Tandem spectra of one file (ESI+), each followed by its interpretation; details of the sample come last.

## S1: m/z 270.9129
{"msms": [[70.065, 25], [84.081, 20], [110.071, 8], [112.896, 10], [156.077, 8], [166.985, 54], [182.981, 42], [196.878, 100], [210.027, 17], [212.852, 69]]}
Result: Reads as inorganic or metal-containing ion. Confidence 0.80. Retention time: 15 s.

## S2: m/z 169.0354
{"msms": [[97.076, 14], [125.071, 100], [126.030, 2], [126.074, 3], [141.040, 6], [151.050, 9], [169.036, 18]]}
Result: Composition C5H5N4O3+; not identified further. A better scan would help confirm this. Some main peaks are unassigned, so the spectrum may be mixed. Retention time: 26 s.

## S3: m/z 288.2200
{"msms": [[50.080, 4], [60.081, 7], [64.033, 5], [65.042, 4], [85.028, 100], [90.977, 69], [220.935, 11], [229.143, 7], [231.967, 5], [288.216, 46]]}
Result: By mass alone: 85.028 C4H5O2+, 60.081 C3H10N+. Retention time: 235 s.

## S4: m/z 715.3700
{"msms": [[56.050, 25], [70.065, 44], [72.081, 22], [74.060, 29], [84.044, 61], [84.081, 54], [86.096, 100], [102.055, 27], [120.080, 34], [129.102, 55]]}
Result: By mass alone: 129.102 C6H13N2O+, 120.080 C8H10N+, 102.055 C4H8NO2+, 86.096 C5H12N+, 84.081 C5H10N+, 84.044 C4H6NO+, 74.060 C3H8NO+, 72.081 C4H10N+, 70.065 C4H8N+, 56.050 C3H6N+. Formula candidates: C41H55N4O3S2+ (score 0.32, explains 100%). Retention time: 251 s.

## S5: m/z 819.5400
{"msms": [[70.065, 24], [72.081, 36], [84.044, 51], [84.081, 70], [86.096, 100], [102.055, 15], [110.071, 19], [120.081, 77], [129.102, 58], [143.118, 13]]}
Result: By mass alone: 143.118 C7H15N2O+, 129.102 C6H13N2O+, 120.081 C8H10N+, 110.071 C5H8N3+, 102.055 C4H8NO2+, 86.096 C5H12N+, 84.081 C5H10N+, 84.044 C4H6NO+, 72.081 C4H10N+, 70.065 C4H8N+. Retention time: 256 s.

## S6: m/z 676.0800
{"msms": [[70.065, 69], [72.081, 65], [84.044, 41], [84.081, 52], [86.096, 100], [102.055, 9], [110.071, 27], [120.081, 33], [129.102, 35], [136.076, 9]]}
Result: By mass alone: 136.076 C8H10NO+, 129.102 C6H13N2O+, 120.081 C8H10N+, 110.071 C5H8N3+, 102.055 C4H8NO2+, 86.096 C5H12N+, 84.081 C5H10N+, 84.044 C4H6NO+, 72.081 C4H10N+, 70.065 C4H8N+. Retention time: 271 s.

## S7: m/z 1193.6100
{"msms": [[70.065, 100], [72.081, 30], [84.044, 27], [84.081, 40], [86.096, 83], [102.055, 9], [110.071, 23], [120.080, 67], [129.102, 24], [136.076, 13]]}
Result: By mass alone: 136.076 C8H10NO+, 129.102 C6H13N2O+, 120.080 C8H10N+, 110.071 C5H8N3+, 102.055 C4H8NO2+, 86.096 C5H12N+, 84.081 C5H10N+, 84.044 C4H6NO+, 72.081 C4H10N+, 70.065 C4H8N+. Retention time: 276 s.

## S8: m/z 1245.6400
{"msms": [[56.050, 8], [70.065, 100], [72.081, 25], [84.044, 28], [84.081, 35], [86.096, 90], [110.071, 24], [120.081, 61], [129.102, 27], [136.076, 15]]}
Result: By mass alone: 136.076 C8H10NO+, 129.102 C6H13N2O+, 120.081 C8H10N+, 110.071 C5H8N3+, 86.096 C5H12N+, 84.081 C5H10N+, 84.044 C4H6NO+, 72.081 C4H10N+, 70.065 C4H8N+, 56.050 C3H6N+. Retention time: 277 s.

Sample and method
Sample origin: Mus musculus
Instrument: Q Exactive
Preparation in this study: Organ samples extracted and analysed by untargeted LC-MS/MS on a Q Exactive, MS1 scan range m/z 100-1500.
Material: lung
Sex: female
Project: ABX 3D Mouse Plates 22-28
Tags: 3DMouse
